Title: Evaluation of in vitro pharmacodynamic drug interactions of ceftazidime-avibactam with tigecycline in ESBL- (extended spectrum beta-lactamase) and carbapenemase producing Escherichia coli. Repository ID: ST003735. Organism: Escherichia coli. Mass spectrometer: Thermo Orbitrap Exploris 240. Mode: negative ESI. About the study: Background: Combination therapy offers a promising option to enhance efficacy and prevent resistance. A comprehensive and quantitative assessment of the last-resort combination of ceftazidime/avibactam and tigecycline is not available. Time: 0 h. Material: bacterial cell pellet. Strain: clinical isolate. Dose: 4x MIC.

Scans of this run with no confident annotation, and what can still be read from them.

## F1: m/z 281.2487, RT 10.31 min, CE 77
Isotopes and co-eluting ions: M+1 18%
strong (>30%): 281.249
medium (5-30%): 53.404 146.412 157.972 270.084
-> The ion is C18H33O2-. A better scan would help confirm this.

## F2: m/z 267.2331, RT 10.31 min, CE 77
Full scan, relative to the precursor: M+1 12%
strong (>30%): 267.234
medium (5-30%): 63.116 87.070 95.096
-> Ion formula probably C17H31O2-. A better scan would help confirm this.

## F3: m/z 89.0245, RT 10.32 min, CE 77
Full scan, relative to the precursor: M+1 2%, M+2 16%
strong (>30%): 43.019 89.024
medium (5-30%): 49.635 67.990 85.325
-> Neutral losses: CH2O2 to 43.019. The ion is C3H5O3-. A better scan would help confirm this. (p = 0.98)

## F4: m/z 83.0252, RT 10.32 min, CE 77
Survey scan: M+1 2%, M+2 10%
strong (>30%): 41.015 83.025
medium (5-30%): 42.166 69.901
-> Neutral losses: C2H2O to 41.015. The ion is C3H3N2O-. A better scan would help confirm this. (p = 0.98).
Ranked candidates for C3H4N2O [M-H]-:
1,3-Dihydroimidazol-2-one, O=c1[nH]cc[nH]1 0.26
Cyanoacetamide, N#CCC(N)=O 0.05
other 0.69

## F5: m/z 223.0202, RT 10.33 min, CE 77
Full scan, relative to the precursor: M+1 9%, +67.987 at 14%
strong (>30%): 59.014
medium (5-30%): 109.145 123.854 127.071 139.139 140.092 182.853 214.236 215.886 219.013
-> Probably not a sample metabolite as such: salt cluster ion, C6H9O6Na2-. A better scan would help confirm this. (p = 0.95)

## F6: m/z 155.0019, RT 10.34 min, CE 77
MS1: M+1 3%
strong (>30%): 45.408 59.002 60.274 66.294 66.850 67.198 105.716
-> Ion formula probably C3H7O5S-. A better scan would help confirm this. Much of the strong signal is not assigned to this ion.

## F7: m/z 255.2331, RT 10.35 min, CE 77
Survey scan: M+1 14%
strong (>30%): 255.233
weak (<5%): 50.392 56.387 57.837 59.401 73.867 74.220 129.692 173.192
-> The ion is C16H31O2-. A better scan would help confirm this.

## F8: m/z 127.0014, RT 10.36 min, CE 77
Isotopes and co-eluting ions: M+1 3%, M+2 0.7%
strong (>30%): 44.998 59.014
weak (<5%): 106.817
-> Probably not a sample metabolite as such: salt cluster ion, C3H4O4Na-. (p = 0.97)

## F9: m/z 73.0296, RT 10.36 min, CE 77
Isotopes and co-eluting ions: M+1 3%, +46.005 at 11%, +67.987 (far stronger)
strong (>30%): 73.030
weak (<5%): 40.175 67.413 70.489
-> Ion formula probably C3H5O2-. A better scan would help confirm this.

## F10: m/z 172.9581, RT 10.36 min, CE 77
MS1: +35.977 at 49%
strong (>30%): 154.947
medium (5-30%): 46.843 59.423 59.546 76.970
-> Neutral losses: H2O to 154.947. The ion is C2H5O5S2-. A better scan would help confirm this. (p = 0.92)

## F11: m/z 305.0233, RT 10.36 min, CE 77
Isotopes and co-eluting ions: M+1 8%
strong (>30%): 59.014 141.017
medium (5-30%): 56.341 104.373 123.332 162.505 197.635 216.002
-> Probably not a sample metabolite as such: salt cluster ion, C8H12O8Na3-. A better scan would help confirm this. (p = 0.95)

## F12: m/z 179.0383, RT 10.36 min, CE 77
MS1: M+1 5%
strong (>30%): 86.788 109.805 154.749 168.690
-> Ion formula probably C6H11O4S-. A better scan would help confirm this. Much of the strong signal is not assigned to this ion.

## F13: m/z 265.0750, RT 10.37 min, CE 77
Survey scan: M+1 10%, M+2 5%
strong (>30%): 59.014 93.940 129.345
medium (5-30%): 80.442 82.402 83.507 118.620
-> Ion formula probably C10H17O6S-. A better scan would help confirm this. Much of the strong signal is not assigned to this ion.

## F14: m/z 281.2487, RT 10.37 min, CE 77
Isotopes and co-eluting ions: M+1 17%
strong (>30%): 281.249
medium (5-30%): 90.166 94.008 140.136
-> The ion is C18H33O2-. A better scan would help confirm this.

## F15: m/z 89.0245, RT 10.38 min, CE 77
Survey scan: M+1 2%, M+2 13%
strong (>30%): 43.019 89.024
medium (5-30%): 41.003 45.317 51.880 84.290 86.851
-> Neutral losses: CH2O2 to 43.019. The ion is C3H5O3-. (p = 1.00)

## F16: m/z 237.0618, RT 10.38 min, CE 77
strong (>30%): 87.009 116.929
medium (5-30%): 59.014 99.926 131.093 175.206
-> Fragments: 87.009 C3H3O3-, 59.014 C2H3O2-. Ion formula probably C8H13O8-. Much of the strong signal is not assigned to this ion. The spectrum may be mixed.

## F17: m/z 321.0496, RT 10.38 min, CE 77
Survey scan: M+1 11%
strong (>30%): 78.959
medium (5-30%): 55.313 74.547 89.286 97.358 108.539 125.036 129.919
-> Main product ions: 125.036 C5H5N2O2-, 78.959 O3P-. [M-H]- of C10H15N2O8P; a weak lead is Thymidine 5'-monophosphate, Cc1cn(C2CC(O)C(COP(=O)(O)O)O2)c(=O)nc1O or something close to it. (p = 0.52).
Ranked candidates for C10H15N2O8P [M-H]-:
Thymidine 5'-monophosphate, Cc1cn(C2CC(O)C(COP(=O)(O)O)O2)c(=O)nc1O 0.48
Cc1cn(C2CC(OP(=O)(O)O)C(CO)O2)c(=O)[nH]c1=O 0.15
other 0.37

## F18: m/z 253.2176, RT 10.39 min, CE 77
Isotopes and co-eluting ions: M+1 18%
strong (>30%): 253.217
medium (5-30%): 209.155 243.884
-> The ion is C16H29O2-. A better scan would help confirm this.

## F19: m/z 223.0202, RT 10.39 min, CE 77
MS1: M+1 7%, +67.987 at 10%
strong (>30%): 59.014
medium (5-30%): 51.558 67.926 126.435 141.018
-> Probably not a sample metabolite as such: salt cluster ion, C6H9O6Na2-. A better scan would help confirm this. (p = 0.95)

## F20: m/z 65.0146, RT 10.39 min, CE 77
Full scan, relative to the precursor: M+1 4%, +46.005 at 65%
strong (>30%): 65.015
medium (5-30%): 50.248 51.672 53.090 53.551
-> Ion formula probably C3HN2-. A better scan would help confirm this.

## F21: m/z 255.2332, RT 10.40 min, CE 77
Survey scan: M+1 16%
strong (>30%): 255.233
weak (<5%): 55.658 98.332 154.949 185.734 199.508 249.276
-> The ion is C16H31O2-. A better scan would help confirm this.

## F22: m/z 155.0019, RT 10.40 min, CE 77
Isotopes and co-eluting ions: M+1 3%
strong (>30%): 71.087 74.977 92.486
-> Ion formula probably C3H7O5S-. A better scan would help confirm this.

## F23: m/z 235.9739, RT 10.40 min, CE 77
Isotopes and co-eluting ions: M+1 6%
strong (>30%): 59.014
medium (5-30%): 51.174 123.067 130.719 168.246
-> Likely inorganic or metal-containing ion. A better scan would help confirm this. (p = 0.78)

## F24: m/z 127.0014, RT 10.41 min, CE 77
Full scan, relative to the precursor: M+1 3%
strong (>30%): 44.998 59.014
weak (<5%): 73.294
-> Probably not a sample metabolite as such: salt cluster ion, C3H4O4Na-. (p = 0.97)

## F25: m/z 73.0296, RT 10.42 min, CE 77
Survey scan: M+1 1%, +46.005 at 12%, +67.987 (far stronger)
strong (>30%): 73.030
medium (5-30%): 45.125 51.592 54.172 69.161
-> The ion is C3H5O2-. A better scan would help confirm this.

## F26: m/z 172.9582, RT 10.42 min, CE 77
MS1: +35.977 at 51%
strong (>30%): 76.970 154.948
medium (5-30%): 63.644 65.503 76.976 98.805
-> Neutral losses: H2O to 154.948. The ion is C2H5O5S2-. A better scan would help confirm this. (p = 0.92)

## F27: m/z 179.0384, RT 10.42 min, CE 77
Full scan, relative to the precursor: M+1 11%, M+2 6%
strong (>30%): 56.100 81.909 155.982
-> Ion formula probably C6H11O4S-. A better scan would help confirm this. Much of the strong signal is not assigned to this ion.

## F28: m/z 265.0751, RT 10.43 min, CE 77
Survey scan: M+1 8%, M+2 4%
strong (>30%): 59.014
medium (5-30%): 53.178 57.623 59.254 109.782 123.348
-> Ion formula probably C10H17O6S-. A better scan would help confirm this. Much of the strong signal is not assigned to this ion.

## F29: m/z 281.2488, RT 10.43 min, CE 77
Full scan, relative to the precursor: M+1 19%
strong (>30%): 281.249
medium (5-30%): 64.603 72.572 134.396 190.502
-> The ion is C18H33O2-. A better scan would help confirm this.

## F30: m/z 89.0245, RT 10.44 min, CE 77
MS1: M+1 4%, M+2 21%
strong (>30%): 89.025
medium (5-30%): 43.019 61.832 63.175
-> Neutral losses: CH2O2 to 43.019. The ion is C3H5O3-. A better scan would help confirm this. (p = 0.98)
